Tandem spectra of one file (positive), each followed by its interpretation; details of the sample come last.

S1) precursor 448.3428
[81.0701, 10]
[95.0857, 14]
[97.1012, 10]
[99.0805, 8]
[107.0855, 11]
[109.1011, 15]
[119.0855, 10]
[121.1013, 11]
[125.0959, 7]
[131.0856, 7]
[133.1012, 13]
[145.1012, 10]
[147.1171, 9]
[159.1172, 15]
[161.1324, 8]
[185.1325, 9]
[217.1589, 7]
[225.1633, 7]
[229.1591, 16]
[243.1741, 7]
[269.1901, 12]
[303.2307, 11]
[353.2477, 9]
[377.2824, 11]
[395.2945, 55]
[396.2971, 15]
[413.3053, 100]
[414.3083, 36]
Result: Tentatively CC(CCCC(C)C1CCC2C3C(O)CC4=CC(=O)CCC4(C)C3CCC12C)C(=O)O or a related isomer (C27H42O4, [M+NH4]+). Class: Steroids and steroid derivatives. Confidence 0.58. tR 4.3 min.
Peak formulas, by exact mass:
  m/z 81.0701 C6H9+
  m/z 95.0857 C7H11+
  m/z 97.1012 C7H13+
  m/z 99.0805 C6H11O+
  m/z 107.0855 C8H11+
  m/z 109.1011 C8H13+
  m/z 119.0855 C9H11+
  m/z 121.1013 C9H13+
  m/z 125.0959 C8H13O+
  m/z 131.0856 C10H11+
  m/z 133.1012 C10H13+
  m/z 145.1012 C11H13+
  m/z 147.1171 C11H15+
  m/z 159.1172 C12H15+
  m/z 161.1324 C12H17+
  m/z 185.1325 C14H17+
  m/z 217.1589 C15H21O+
  m/z 225.1633 C17H21+
  m/z 229.1591 C16H21O+
  m/z 243.1741 C17H23O+
  m/z 303.2307 C20H31O2+
  m/z 353.2477 C24H33O2+
  m/z 377.2824 C27H37O+
  m/z 395.2945 C27H39O2+
  m/z 413.3053 C27H41O3+
Chance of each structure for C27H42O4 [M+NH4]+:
  CC(CCCC(C)C1CCC2C3C(O)CC4=CC(=O)CCC4(C)C3CCC12C)C(=O)O (28%)
  something else (72%)

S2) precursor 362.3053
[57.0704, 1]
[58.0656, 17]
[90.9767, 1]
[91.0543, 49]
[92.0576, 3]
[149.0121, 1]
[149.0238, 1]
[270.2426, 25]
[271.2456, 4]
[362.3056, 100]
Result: Likely C[N+](C)(CCCCCCCCCCCCCC(=O)O)Cc1ccccc1 or a close isomer (C23H40NO2, [M]+). Class: Benzene and substituted derivatives. Confidence 0.77. tR 4.3 min.
Peak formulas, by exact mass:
  m/z 58.0656 C3H8N+
  m/z 91.0543 C7H7+
  m/z 270.2426 C16H32NO2+
  m/z 362.3056 C23H40NO2+ precursor
Chance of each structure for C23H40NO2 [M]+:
  C[N+](C)(CCCCCCCCCCCCCC(=O)O)Cc1ccccc1 (77%)
  something else (23%)

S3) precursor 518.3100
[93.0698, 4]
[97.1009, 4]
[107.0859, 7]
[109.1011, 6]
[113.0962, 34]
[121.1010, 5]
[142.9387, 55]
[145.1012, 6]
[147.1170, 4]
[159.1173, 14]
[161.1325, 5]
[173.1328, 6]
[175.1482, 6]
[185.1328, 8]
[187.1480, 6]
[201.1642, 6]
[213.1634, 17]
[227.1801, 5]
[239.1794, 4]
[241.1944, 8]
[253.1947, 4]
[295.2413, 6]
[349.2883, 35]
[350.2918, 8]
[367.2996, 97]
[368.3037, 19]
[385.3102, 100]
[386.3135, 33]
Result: Tentative composition C26H48NO7S+. This scan alone may not settle the call. tR 4.4 min.

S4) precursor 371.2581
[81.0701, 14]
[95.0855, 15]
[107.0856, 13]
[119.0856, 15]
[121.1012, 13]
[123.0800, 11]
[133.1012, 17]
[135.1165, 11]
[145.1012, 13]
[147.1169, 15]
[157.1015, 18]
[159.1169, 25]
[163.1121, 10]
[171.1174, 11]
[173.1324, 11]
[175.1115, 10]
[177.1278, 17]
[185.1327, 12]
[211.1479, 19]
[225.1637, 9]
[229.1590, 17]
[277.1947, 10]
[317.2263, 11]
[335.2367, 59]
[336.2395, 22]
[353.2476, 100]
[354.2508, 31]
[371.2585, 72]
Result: C24H35O3+; most likely C24H38O5 as [M+H-2H2O]+. No structure assigned. Class: Steroids and steroid derivatives. Confidence 0.76. tR 4.2 min.
Peak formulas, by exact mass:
  m/z 81.0701 C6H9+
  m/z 95.0855 C7H11+
  m/z 107.0856 C8H11+
  m/z 119.0856 C9H11+
  m/z 121.1012 C9H13+
  m/z 123.0800 C8H11O+
  m/z 133.1012 C10H13+
  m/z 135.1165 C10H15+
  m/z 145.1012 C11H13+
  m/z 147.1169 C11H15+
  m/z 157.1015 C12H13+
  m/z 159.1169 C12H15+
  m/z 163.1121 C11H15O+
  m/z 171.1174 C13H15+
  m/z 173.1324 C13H17+
  m/z 175.1115 C12H15O+
  m/z 177.1278 C12H17O+
  m/z 185.1327 C14H17+
  m/z 211.1479 C16H19+
  m/z 225.1637 C17H21+
  m/z 229.1590 C16H21O+
  m/z 277.1947 C21H25+
  m/z 317.2263 C24H29+
  m/z 335.2367 C24H31O+
  m/z 353.2476 C24H33O2+
  m/z 371.2585 C24H35O3+ precursor
Chance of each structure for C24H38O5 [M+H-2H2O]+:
  CC(CCC(=O)O)C1CCC2C3C(=CC(O)C12C)C1(C)CCC(O)CC1CC3O (12%)
  CC(CCC(=O)O)C1CCC2C3C(=O)C(O)C4CC(O)CCC4(C)C3CCC12C (10%)
  CC(CCC(=O)O)C1CCC2C3C(O)C=C4CC(O)CCC4(C)C3C(O)CC12C (3%)
  something else (75%)

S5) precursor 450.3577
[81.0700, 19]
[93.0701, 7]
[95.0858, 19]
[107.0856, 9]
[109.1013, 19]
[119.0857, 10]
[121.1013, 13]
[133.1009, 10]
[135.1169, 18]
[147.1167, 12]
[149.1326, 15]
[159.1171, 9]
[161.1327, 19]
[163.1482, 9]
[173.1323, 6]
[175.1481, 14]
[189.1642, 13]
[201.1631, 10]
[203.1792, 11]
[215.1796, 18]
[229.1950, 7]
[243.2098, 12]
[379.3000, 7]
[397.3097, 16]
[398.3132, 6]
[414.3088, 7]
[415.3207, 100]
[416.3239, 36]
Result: C27H48NO4+; most likely C27H44O4 as [M+NH4]+. No structure assigned. Class: Steroids and steroid derivatives. Confidence 0.81. tR 4.3 min.
Peak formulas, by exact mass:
  m/z 81.0700 C6H9+
  m/z 93.0701 C7H9+
  m/z 95.0858 C7H11+
  m/z 107.0856 C8H11+
  m/z 109.1013 C8H13+
  m/z 119.0857 C9H11+
  m/z 121.1013 C9H13+
  m/z 133.1009 C10H13+
  m/z 135.1169 C10H15+
  m/z 147.1167 C11H15+
  m/z 149.1326 C11H17+
  m/z 159.1171 C12H15+
  m/z 161.1327 C12H17+
  m/z 163.1482 C12H19+
  m/z 173.1323 C13H17+
  m/z 175.1481 C13H19+
  m/z 189.1642 C14H21+
  m/z 201.1631 C15H21+
  m/z 203.1792 C15H23+
  m/z 215.1796 C16H23+
  m/z 229.1950 C17H25+
  m/z 243.2098 C18H27+
  m/z 379.3000 C27H39O+
  m/z 397.3097 C27H41O2+
  m/z 415.3207 C27H43O3+

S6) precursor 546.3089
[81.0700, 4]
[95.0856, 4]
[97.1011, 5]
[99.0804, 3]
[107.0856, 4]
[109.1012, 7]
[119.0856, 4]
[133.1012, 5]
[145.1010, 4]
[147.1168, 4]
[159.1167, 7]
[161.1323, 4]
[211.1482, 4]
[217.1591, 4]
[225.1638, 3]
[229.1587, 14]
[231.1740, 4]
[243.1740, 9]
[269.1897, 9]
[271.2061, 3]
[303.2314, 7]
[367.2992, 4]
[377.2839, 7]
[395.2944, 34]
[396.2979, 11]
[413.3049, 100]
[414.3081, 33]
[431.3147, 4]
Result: Tentative composition C27H48NO8S+. tR 4.3 min.

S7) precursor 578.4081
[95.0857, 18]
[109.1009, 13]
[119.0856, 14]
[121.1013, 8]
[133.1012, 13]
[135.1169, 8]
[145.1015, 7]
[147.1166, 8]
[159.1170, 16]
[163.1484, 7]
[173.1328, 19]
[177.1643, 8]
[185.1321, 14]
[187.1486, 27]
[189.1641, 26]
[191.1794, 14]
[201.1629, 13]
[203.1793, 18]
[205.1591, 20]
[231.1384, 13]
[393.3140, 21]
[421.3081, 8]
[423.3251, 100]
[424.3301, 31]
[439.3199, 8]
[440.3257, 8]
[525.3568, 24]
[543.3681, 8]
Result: C33H56NO7+; most likely C33H52O7 as [M+NH4]+. No structure assigned. Confidence 0.83. tR 4.2 min.
Peak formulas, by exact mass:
  m/z 95.0857 C7H11+
  m/z 109.1009 C8H13+
  m/z 119.0856 C9H11+
  m/z 121.1013 C9H13+
  m/z 133.1012 C10H13+
  m/z 135.1169 C10H15+
  m/z 145.1015 C11H13+
  m/z 147.1166 C11H15+
  m/z 159.1170 C12H15+
  m/z 163.1484 C12H19+
  m/z 173.1328 C13H17+
  m/z 177.1643 C13H21+
  m/z 185.1321 C14H17+
  m/z 187.1486 C14H19+
  m/z 189.1641 C14H21+
  m/z 191.1794 C14H23+
  m/z 201.1629 C15H21+
  m/z 203.1793 C15H23+
  m/z 205.1591 C14H21O+
  m/z 231.1384 C15H19O2+
  m/z 525.3568 C33H49O5+
  m/z 543.3681 C33H51O6+

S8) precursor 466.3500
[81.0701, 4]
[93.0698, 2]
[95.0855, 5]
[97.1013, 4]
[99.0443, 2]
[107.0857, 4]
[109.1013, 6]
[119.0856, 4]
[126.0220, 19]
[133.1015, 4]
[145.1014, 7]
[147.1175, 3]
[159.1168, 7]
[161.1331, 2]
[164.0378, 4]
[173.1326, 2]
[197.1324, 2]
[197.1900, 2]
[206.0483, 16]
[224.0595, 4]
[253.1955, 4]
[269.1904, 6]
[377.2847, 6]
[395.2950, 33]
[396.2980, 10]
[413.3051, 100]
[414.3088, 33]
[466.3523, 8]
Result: C27H48NO5+; most likely C27H44O5 as [M+NH4]+. No structure assigned. Class: Steroids and steroid derivatives. Confidence 0.89. tR 4.4 min.
Peak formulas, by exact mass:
  m/z 81.0701 C6H9+
  m/z 95.0855 C7H11+
  m/z 109.1013 C8H13+
  m/z 145.1014 C11H13+
  m/z 159.1168 C12H15+
  m/z 253.1955 C19H25+
  m/z 377.2847 C27H37O+
  m/z 395.2950 C27H39O2+
  m/z 413.3051 C27H41O3+
  m/z 466.3523 C27H48NO5+ precursor
Chance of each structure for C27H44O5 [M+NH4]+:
  7beta,12alpha-Dihydroxy-3-oxo-5beta-cholestan-26-oic acid, CC(CCCC(C)C1CCC2C3C(O)CC4CC(=O)CCC4(C)C3CC(O)C12C)C(=O)O (15%)
  CC(CCC(O)C(C)C(=O)O)C1CCC2C3C(O)C=C4CC(O)CCC4(C)C3CCC12C (8%)
  C=CCC1C(O)C2C(CC(O)C3(C)C(C(C)CCC(=O)O)CCC23)C2(C)CCC(O)CC12 (7%)
  something else (70%)

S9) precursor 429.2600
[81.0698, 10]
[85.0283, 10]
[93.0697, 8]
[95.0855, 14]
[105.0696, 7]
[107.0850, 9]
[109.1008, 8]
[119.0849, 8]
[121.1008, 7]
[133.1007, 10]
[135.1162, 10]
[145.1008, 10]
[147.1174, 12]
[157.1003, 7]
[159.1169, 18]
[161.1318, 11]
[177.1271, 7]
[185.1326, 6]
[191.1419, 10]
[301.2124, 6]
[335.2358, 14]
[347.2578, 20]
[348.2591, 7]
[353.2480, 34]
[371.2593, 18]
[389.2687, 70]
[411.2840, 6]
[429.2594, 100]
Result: Tentatively CC(CCC(=O)O)C1CCC2C3C(=O)C(O)C4CC(O)CCC4(C)C3CCC12C or a related isomer (C24H38O5, [M+Na]+). Class: Steroids and steroid derivatives. Confidence 0.57. tR 4.3 min.
Peak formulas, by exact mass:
  m/z 81.0698 C6H9+
  m/z 85.0283 C4H5O2+
  m/z 93.0697 C7H9+
  m/z 95.0855 C7H11+
  m/z 105.0696 C8H9+
  m/z 107.0850 C8H11+
  m/z 109.1008 C8H13+
  m/z 119.0849 C9H11+
  m/z 121.1008 C9H13+
  m/z 133.1007 C10H13+
  m/z 135.1162 C10H15+
  m/z 145.1008 C11H13+
  m/z 147.1174 C11H15+
  m/z 157.1003 C12H13+
  m/z 159.1169 C12H15+
  m/z 161.1318 C12H17+
  m/z 177.1271 C12H17O+
  m/z 185.1326 C14H17+
  m/z 301.2124 C18H30NaO2+
  m/z 371.2593 C24H35O3+
  m/z 429.2594 C24H38NaO5+ precursor

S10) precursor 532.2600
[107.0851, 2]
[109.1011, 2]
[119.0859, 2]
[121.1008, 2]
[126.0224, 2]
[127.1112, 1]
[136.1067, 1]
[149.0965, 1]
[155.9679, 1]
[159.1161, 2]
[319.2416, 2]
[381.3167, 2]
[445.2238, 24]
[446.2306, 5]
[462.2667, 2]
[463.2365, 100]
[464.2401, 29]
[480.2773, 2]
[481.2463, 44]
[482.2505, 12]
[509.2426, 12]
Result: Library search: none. Formula candidates: C29H39KN3O4+ (score 0.52, explains 91%). Top candidate: [M+K]+ of C29H39N3O4. Assuming C29H39KN3O4+: fragment formulas: 463.2365 C26H36KN2O3+, 446.2306 C28H32NO4+, 445.2238 C26H34KN2O2+. tR 4.3 min.

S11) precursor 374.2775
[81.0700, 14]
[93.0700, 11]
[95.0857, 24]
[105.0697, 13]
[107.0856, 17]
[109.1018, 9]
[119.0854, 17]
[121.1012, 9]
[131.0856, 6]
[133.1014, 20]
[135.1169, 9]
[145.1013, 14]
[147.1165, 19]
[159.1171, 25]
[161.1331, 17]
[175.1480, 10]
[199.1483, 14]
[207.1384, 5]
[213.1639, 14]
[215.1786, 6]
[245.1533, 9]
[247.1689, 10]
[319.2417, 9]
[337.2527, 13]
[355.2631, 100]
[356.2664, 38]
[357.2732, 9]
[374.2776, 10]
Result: Tentative composition C24H37O3+. The selected precursor is its M+1 isotope peak. Confidence 0.59. tR 4.3 min.

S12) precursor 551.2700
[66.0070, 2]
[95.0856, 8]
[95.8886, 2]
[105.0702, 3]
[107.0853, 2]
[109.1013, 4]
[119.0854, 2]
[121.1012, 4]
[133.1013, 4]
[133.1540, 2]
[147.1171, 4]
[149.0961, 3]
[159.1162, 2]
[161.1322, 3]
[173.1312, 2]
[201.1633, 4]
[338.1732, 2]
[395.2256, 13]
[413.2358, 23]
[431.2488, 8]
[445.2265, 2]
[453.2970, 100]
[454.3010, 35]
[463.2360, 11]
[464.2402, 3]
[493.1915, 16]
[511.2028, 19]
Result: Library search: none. Formula: undetermined. Neutral losses: H3PO4 to 453.2970. Fragments with one fitting formula: 95.0856 C7H11+. tR 4.3 min.

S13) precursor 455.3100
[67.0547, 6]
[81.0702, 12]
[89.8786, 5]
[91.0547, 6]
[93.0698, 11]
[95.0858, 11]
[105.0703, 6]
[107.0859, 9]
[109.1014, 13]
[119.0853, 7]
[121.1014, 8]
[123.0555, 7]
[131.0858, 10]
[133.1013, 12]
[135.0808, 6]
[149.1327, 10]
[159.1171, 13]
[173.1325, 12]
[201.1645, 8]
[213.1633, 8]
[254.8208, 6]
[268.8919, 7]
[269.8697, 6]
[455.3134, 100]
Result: C27H44NaO4+; most likely C27H44O4 as [M+Na]+. No structure assigned. Class: Steroids and steroid derivatives. Another ion of the same compound would help confirm this. Confidence 0.71. tR 4.4 min.
Peak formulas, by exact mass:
  m/z 67.0547 C5H7+
  m/z 81.0702 C6H9+
  m/z 91.0547 C7H7+
  m/z 93.0698 C7H9+
  m/z 95.0858 C7H11+
  m/z 105.0703 C8H9+
  m/z 107.0859 C8H11+
  m/z 109.1014 C8H13+
  m/z 119.0853 C9H11+
  m/z 121.1014 C9H13+
  m/z 131.0858 C10H11+
  m/z 133.1013 C10H13+
  m/z 135.0808 C9H11O+
  m/z 149.1327 C11H17+
  m/z 159.1171 C12H15+
  m/z 173.1325 C13H17+
  m/z 201.1645 C15H21+
  m/z 455.3134 C27H44NaO4+ precursor

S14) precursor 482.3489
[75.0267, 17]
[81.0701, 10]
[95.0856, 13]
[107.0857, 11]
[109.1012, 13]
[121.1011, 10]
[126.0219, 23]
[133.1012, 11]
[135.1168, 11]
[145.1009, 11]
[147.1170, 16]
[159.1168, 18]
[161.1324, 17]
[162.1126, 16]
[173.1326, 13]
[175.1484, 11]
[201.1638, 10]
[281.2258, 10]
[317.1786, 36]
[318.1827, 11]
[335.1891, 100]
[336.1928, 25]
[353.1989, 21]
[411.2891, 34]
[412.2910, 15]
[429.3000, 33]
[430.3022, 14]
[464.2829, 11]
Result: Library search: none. Formula: undetermined. Fragments with one fitting formula: 173.1326 C13H17+, 161.1324 C12H17+, 159.1168 C12H15+, 147.1170 C11H15+, 135.1168 C10H15+, 133.1012 C10H13+, 121.1011 C9H13+, 109.1012 C8H13+, 107.0857 C8H11+, 95.0856 C7H11+, 81.0701 C6H9+. tR 4.2 min.

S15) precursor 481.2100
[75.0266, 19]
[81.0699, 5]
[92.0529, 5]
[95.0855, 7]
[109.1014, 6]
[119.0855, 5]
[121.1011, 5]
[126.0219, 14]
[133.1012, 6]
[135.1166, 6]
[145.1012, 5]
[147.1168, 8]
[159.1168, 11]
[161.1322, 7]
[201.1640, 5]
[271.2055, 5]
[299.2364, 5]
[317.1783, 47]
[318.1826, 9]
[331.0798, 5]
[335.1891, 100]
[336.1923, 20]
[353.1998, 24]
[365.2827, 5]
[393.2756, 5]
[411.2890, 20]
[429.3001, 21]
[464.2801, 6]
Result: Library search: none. Formula: undetermined. Fragments with one fitting formula: 159.1168 C12H15+, 147.1168 C11H15+, 145.1012 C11H13+, 133.1012 C10H13+, 121.1011 C9H13+, 109.1014 C8H13+, 95.0855 C7H11+, 81.0699 C6H9+. tR 4.2 min.

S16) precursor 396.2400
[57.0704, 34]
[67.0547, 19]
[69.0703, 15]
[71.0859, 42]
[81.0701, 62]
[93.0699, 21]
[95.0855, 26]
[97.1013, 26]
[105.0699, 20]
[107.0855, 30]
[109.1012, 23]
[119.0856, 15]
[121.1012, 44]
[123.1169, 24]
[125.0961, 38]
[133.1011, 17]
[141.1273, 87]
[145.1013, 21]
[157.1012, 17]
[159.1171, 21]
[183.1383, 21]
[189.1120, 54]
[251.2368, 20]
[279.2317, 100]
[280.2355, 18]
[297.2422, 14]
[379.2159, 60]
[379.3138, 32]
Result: Tentative composition C18H38NO6S+. Confidence 0.65. tR 4.4 min.
Peak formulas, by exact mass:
  m/z 57.0704 C4H9+
  m/z 67.0547 C5H7+
  m/z 69.0703 C5H9+
  m/z 71.0859 C5H11+
  m/z 81.0701 C6H9+
  m/z 93.0699 C7H9+
  m/z 95.0855 C7H11+
  m/z 97.1013 C7H13+
  m/z 105.0699 C8H9+
  m/z 107.0855 C8H11+
  m/z 109.1012 C8H13+
  m/z 119.0856 C9H11+
  m/z 121.1012 C9H13+
  m/z 123.1169 C9H15+
  m/z 125.0961 C8H13O+
  m/z 133.1011 C10H13+
  m/z 141.1273 C9H17O+
  m/z 145.1013 C11H13+
  m/z 157.1012 C12H13+
  m/z 159.1171 C12H15+
  m/z 183.1383 C11H19O2+
  m/z 189.1120 C9H17O4+
  m/z 251.2368 C17H31O+
  m/z 297.2422 C18H33O3+
  m/z 379.2159 C18H35O6S+
Chance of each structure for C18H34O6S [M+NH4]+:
  CCCCCCCCC(=O)C(CCCCCCCC(=O)O)S(=O)(=O)O (in silico) (12%)
  8-(3-octyloxiran-2-yl)-8-sulfooctanoic acid, CCCCCCCCC1OC1C(CCCCCCC(=O)O)S(=O)(=O)O (7%)
  9-(3-heptyloxiran-2-yl)-9-sulfononanoic acid, CCCCCCCC1OC1C(CCCCCCCC(=O)O)S(=O)(=O)O (4%)
  something else (77%)

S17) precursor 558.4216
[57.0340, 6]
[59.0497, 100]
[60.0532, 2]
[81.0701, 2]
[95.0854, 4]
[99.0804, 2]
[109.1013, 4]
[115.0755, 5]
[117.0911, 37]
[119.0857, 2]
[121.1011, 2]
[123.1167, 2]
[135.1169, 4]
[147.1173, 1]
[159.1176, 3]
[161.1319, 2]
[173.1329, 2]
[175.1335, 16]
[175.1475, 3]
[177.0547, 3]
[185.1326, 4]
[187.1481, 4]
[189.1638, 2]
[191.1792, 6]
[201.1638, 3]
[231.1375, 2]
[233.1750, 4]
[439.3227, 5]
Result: [M+NH4]+ of C27H56O10, probably PPG (9), CC(O)COC(C)COC(C)COC(C)COC(C)COC(C)COC(C)COC(C)COC(C)CO. Class: Organooxygen compounds. Confidence 0.88. tR 4.3 min.
Peak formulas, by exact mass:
  m/z 57.0340 C3H5O+
  m/z 59.0497 C3H7O+
  m/z 95.0854 C7H11+
  m/z 115.0755 C6H11O2+
  m/z 117.0911 C6H13O2+
  m/z 175.1335 C9H19O3+
  m/z 185.1326 C14H17+
  m/z 191.1792 C14H23+
  m/z 233.1750 C12H25O4+
Chance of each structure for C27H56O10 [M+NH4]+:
  PPG (9), CC(O)COC(C)COC(C)COC(C)COC(C)COC(C)COC(C)COC(C)COC(C)CO (88%)
  something else (12%)

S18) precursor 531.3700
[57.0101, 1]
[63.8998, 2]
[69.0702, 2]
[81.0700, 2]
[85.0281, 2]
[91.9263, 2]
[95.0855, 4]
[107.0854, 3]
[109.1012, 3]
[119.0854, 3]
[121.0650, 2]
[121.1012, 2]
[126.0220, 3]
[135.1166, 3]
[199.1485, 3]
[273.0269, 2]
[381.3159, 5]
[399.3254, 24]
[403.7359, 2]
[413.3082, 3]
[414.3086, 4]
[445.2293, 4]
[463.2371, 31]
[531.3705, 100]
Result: Tentative composition C32H51O6+. This scan alone may not settle the call. tR 4.3 min.

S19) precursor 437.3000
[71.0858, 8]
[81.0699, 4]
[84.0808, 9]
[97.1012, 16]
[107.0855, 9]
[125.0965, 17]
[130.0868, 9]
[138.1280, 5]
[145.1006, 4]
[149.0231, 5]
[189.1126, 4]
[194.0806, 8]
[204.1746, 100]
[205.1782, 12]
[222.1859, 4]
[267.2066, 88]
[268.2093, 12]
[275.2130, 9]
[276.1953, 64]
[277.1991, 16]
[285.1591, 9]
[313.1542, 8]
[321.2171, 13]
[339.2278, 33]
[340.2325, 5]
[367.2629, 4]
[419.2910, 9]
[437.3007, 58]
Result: Tentative composition C24H41N2O5+. Confidence 0.64. tR 4.3 min.
Peak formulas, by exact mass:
  m/z 71.0858 C5H11+
  m/z 81.0699 C6H9+
  m/z 84.0808 C5H10N+
  m/z 97.1012 C7H13+
  m/z 107.0855 C8H11+
  m/z 125.0965 C8H13O+
  m/z 130.0868 C6H12NO2+
  m/z 138.1280 C9H16N+
  m/z 149.0231 C8H5O3+
  m/z 194.0806 C10H12NO3+
  m/z 204.1746 C14H22N+
  m/z 267.2066 C15H27N2O2+
  m/z 275.2130 C17H27N2O+
  m/z 276.1953 C17H26NO2+
  m/z 321.2171 C18H29N2O3+
  m/z 339.2278 C18H31N2O4+
  m/z 419.2910 C24H39N2O4+
  m/z 437.3007 C24H41N2O5+ precursor

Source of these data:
Species: Mus musculus
Mass spectrometer: Q Exactive
Preparation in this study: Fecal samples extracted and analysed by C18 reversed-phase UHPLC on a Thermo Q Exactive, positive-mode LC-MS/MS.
Material: feces
Strain: C57BL/6N
Medium: high-fat diet
Time: day 4 of sleep disruption
Treatment: control (no sleep disruption)
Latitude and longitude as deposited: 42.06 N, 87.67 W
Method: C18 RP UHPLC, Q Exactive, positive mode
Data set: ONR MouseStudy
